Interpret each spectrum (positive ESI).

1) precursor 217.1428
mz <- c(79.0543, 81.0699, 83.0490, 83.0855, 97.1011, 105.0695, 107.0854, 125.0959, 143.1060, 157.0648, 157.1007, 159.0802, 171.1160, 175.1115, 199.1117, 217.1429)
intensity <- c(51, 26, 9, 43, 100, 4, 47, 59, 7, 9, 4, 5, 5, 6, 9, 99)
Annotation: Tentatively the lipid MG 8:0;O (C11H22O5, [M+H-H2O]+). Estimated probability 0.71. Retention time: 2.5 min.
Peak formulas, by exact mass: m/z 79.0543 C6H7+ | m/z 81.0699 C6H9+ | m/z 83.0490 C5H7O+ | m/z 83.0855 C6H11+ | m/z 97.1011 C7H13+ | m/z 105.0695 C8H9+ | m/z 107.0854 C8H11+ | m/z 125.0959 C8H13O+ (loss of C3H8O3) | m/z 143.1060 C8H15O2+ (loss of C3H6O2) | m/z 217.1429 precursor

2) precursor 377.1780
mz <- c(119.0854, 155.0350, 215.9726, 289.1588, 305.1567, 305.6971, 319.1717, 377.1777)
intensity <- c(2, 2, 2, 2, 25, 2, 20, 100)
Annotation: Ion C15H30NaO9+, likely [M+Na]+ of C15H30O9; structure open. Another ion of the same compound would help confirm this. Estimated probability 0.82. Retention time: 2.5 min.
Peak formulas, by exact mass: m/z 119.0854 C9H11+ | m/z 305.1567 C12H26NaO7+ (loss of C3H4O2) | m/z 319.1717 C13H28NaO7+ (loss of C2H2O2) | m/z 377.1777 precursor

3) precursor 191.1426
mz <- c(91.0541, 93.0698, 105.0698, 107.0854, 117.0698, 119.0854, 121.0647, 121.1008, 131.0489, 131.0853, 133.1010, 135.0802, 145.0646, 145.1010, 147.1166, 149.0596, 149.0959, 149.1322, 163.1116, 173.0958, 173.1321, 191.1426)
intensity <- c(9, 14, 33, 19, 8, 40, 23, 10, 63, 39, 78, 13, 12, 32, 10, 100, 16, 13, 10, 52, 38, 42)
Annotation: Ion formula C13H19O+; adduct and structure open. Estimated probability 1.00. Retention time: 2.5 min.
Peak formulas, by exact mass: m/z 91.0541 C7H7+ | m/z 93.0698 C7H9+ (loss of C6H10O) | m/z 105.0698 C8H9+ (loss of C5H10O) | m/z 107.0854 C8H11+ (loss of C5H8O) | m/z 117.0698 C9H9+ (loss of C4H10O) | m/z 119.0854 C9H11+ (loss of C4H8O) | m/z 121.0647 C8H9O+ (loss of C5H10) | m/z 121.1008 C9H13+ (loss of C4H6O) | m/z 131.0853 C10H11+ (loss of C3H8O) | m/z 135.0802 C9H11O+ (loss of C4H8) | m/z 145.1010 C11H13+ (loss of C2H6O) | m/z 147.1166 C11H15+ (loss of C2H4O) | m/z 149.0959 C10H13O+ (loss of C3H6) | m/z 149.1322 C11H17+ (loss of C2H2O) | m/z 163.1116 C11H15O+ (loss of C2H4) | m/z 173.1321 C13H17+ (loss of H2O) | m/z 191.1426 precursor
Candidates for C13H18O [M+H]+, with the chance of each: 4-[(E)-but-2-enylidene]-3,5,5-trimethylcyclohex-2-en-1-one, CC=CC=C1C(C)=CC(=O)CC1(C)C, p=12% | 4-(6,6-dimethyl-2-bicyclo[3.1.1]hept-2-enyl)but-3-en-2-one, CC(=O)C=CC1=CCC2CC1C2(C)C, p=8% | something else, p=80%

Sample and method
Organism listed for the study: Homo sapiens
Mass spectrometer: Q Exactive
Sample: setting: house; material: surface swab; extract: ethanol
Title: Homechem LCMS data
